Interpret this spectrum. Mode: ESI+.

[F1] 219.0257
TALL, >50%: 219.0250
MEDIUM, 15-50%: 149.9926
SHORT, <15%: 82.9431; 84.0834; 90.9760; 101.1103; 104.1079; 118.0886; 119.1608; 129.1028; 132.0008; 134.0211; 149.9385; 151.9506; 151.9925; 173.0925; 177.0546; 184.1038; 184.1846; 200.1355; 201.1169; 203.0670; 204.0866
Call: Likely inorganic or metal-containing ion. This scan alone may not settle the call. Confidence 0.78. tR 16 s.

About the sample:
Source: Mus musculus
Mass spectrometer: maXis
Run details: extract: ethanol-water (9:1); antibiotics: none; time: 6 months; genotype: Iga knockout; method: reverse phase C18, ESI positive, maXis Impact HD; treatment: high-fat diet; material: feces; strain: C57Bl/6; health: T1d, NASH driven HCC, no IgA
Study: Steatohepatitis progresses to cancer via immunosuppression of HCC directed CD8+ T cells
